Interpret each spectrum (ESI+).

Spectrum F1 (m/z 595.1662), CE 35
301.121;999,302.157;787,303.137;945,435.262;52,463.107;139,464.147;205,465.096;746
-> Ion formula C27H31O15+; adduct and structure open. A better scan would help confirm this. Observed at 45.9 min.

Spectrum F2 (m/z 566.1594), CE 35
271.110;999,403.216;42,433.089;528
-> Tentative composition C26H29O14+. The selected precursor is its M+1 isotope peak. Observed at 45.5 min.

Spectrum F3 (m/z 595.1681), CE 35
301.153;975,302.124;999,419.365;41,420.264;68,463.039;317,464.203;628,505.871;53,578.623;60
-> Ion formula C27H31O15+; adduct and structure open. A better scan would help confirm this. Some main peaks are unassigned, so the spectrum may be mixed. Observed at 45.8 min.

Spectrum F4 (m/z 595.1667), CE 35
301.128;999 "C14H21O7+",302.203;997,433.211;44,434.287;52,463.098;315,464.202;548
-> Ion formula C27H31O15+; adduct and structure open. A better scan would help confirm this. Confidence 0.97. Observed at 46.2 min.

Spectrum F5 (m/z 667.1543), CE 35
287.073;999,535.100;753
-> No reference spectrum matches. Formula candidates: C20H36NaO23+ (score 0.16, explains 78%). Observed at 46.0 min.

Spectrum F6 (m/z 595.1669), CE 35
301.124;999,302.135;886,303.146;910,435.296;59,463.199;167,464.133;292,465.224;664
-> Ion formula C27H31O15+; adduct and structure open. A better scan would help confirm this. Observed at 45.9 min.

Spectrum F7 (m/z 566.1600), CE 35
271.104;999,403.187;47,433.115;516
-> Tentative composition C26H29O14+. The selected precursor is its M+1 isotope peak. Confidence 0.85. Observed at 45.6 min.

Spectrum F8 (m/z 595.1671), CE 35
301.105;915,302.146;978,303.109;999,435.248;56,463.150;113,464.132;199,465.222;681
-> Ion formula C27H31O15+; adduct and structure open. A better scan would help confirm this. Observed at 45.8 min.

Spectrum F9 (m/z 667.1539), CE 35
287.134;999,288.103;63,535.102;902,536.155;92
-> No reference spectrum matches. Formula candidates: C26H37O16P2+ (score 0.24, explains 95%). Observed at 46.1 min.

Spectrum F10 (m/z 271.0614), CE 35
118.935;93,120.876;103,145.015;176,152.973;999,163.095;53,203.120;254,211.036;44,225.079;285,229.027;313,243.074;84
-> Tentative composition C15H11O5+. Possibly formed in the source. Observed at 45.3 min.

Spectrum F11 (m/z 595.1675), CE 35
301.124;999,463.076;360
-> Tentative composition C27H31O15+. A better scan would help confirm this. Observed at 46.1 min.

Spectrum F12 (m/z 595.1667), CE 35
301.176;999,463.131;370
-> Ion formula C27H31O15+; adduct and structure open. A better scan would help confirm this. Some main peaks are unassigned, so the spectrum may be mixed. Observed at 46.2 min.

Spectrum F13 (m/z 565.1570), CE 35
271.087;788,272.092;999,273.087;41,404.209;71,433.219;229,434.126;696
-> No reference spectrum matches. Formula candidates: C27H29F2KN4O3P+ (score 0.08, explains 96%). Observed at 46.0 min.

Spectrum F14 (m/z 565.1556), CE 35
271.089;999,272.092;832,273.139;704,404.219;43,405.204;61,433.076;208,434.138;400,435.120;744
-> Tentative composition C26H29O14+. A better scan would help confirm this. Some main peaks are unassigned, so the spectrum may be mixed. Observed at 45.1 min.

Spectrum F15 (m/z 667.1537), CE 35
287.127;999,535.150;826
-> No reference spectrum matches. Formula candidates: C26H37O16P2+ (score 0.33, explains 94%). Observed at 46.1 min.

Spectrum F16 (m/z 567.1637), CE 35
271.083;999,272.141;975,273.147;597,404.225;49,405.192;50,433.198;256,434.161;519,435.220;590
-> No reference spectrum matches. No formula scored well. Observed at 45.6 min.

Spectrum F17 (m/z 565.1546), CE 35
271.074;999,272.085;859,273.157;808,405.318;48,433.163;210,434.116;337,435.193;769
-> Tentative composition C26H29O14+. A better scan would help confirm this. Some main peaks are unassigned, so the spectrum may be mixed. Observed at 45.2 min.

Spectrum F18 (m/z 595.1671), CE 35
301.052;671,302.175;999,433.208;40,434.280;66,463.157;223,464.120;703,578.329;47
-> Ion formula C27H31O15+; adduct and structure open. A better scan would help confirm this. Observed at 45.8 min.

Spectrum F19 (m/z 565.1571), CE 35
271.094;793,272.090;999 "C12H16O7+•",273.206;44,404.174;67,433.229;237,434.134;722 "C25H22O7+•",435.100;61
-> Tentative composition C26H29O14+. A better scan would help confirm this. Confidence 0.75. Observed at 46.1 min.

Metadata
Listed for the study as a whole: Petroselinum crispum, blank sample
Mass spectrometer: LTQ-FT (Thermo Fisher Scientific)
Run details: cultivar: Paramount; treatment: cultivation shelf grown, 15N labeled; organism: Petroselinum crispum; tissue: shoot
Title: LC-MS analysis of parsley
Repository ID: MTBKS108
